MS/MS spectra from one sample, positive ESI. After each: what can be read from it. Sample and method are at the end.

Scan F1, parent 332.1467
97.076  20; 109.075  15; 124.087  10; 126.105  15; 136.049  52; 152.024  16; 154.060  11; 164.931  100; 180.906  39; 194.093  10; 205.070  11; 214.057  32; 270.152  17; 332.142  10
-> Composition C13H22N3O7+; not identified further. This scan alone may not settle the call. It comes off at 0.2 min.

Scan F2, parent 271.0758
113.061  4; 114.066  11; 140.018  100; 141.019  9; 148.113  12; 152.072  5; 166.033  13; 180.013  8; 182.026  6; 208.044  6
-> Likely 3-(Cystein-S-yl)paracetamol, CC(=O)Nc1ccc(O)c(SCC(N)C(=O)O)c1 (C11H14N2O4S, [M+H]+). (p = 0.71). It comes off at 0.6 min.
Assigned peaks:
  m/z 113.061 C6H9O2+ loss of C5H6N2O2S
  m/z 140.018 C6H6NOS+ loss of C5H9NO3
  m/z 148.113 C10H14N+ loss of CHNO4S
  m/z 152.072 C8H10NO2+ (*c1cc(NC(C)=O)ccc1O)
  m/z 166.033 C8H8NOS+ loss of C3H7NO3
  m/z 180.013 C8H6NO2S+ loss of C3H9NO2
  m/z 208.044 C10H10NO2S+ loss of CH5NO2
Ranked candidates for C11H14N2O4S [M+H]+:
  3-(Cystein-S-yl)paracetamol, CC(=O)Nc1ccc(O)c(SCC(N)C(=O)O)c1: 71%
  other: 29%

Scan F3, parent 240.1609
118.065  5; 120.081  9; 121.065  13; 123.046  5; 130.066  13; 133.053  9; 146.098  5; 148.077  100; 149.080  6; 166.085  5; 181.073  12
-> [M+H]+ of C13H21NO3; best candidate, uncertain: Salbutamol, CC(C)(C)NCC(O)c1ccc(O)c(CO)c1. Some main peaks are unassigned, so the spectrum may be mixed. It comes off at 0.7 min.

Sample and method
Sample origin: Homo sapiens
MS platform: impact
Clinical group: type 1 diabetes
Material: Urine
Method: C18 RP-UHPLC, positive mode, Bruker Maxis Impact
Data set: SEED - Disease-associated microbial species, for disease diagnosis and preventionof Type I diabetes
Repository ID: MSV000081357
